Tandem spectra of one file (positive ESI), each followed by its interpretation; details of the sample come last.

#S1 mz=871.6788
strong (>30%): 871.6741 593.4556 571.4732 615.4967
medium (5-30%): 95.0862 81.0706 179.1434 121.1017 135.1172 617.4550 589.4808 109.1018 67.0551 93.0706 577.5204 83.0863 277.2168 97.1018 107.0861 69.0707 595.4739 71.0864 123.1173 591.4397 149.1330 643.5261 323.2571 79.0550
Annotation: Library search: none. No confident formula. By mass alone: 109.1018 C8H13+, 107.0861 C8H11+, 97.1018 C7H13+, 95.0862 C7H11+, 93.0706 C7H9+, 83.0863 C6H11+, 81.0706 C6H9+, 67.0551 C5H7+. Retention 1011 s. Energy setting: 27.5.

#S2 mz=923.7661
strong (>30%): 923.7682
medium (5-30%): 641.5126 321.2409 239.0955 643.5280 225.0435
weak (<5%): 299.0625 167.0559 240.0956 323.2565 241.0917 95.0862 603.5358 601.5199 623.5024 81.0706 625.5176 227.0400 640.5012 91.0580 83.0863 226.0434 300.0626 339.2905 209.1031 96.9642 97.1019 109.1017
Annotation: Tentative composition C57H104NaO7+. Retention 1012 s. Energy setting: 27.5.

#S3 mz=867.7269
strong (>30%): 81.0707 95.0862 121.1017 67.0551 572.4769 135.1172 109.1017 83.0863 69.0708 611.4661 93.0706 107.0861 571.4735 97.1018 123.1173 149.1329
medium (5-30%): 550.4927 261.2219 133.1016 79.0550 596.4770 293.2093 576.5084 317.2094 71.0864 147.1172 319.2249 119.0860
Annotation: Tentative composition C55H96NO6+. The spectrum may be mixed. Retention 1012 s. Energy setting: 27.5.

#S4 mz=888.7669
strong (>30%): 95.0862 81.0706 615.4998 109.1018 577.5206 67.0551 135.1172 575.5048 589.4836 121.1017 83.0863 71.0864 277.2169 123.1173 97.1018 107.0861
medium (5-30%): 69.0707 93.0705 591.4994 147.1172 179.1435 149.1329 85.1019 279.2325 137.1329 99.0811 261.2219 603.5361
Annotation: Tentative composition C55H102NO7+. Retention 1013 s. Energy setting: 27.5.

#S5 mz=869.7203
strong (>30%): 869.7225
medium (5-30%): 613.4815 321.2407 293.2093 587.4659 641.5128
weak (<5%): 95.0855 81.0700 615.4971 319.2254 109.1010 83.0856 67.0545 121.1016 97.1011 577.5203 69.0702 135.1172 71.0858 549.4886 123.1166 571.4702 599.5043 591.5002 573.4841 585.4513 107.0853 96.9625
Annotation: The ion is C53H98NaO7+. Retention 1014 s. Energy setting: 27.5.

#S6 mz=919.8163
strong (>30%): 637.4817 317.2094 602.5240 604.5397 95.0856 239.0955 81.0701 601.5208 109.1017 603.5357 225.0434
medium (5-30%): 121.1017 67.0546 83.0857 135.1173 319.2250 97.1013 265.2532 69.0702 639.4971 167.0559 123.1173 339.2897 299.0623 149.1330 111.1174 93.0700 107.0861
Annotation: Tentative composition C57H108NO7+. What was isolated is the M+1 isotope of that ion. The spectrum may be mixed. Retention 1014 s. Energy setting: 27.5.

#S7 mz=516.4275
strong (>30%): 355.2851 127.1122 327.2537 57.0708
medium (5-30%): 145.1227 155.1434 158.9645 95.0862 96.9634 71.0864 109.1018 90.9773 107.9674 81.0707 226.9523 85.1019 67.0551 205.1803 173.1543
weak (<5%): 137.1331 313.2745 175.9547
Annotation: Peaks explained: 127.1122 C8H15O+, 57.0708 C4H9+. The ion is C29H58NO6+. Retention 1015 s. Energy setting: 27.5.

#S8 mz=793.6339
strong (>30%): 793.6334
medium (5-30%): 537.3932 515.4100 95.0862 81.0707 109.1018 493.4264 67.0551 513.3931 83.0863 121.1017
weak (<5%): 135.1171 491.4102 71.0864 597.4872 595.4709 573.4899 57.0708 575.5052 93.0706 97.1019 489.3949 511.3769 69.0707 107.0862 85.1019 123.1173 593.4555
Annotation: Ion C49H86NaO6+, likely [M+Na]+ of C49H86O6; structure open. This scan alone may not settle the call. Retention 1016 s. Energy setting: 27.5.

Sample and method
Organism: Homo sapiens
Mass spectrometer: Thermo Q Exactive Orbitrap
Study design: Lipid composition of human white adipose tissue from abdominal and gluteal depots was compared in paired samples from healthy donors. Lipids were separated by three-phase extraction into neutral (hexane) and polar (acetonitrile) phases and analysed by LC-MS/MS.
Clinical group: healthy
Material: adipose tissue
Extract: hexane phase (neutral lipids)
Run details: chromatography: Reversed phase; Thermo Accucore C18 (150 x 2.1mm,2.6um); extraction phase: HEX
Study: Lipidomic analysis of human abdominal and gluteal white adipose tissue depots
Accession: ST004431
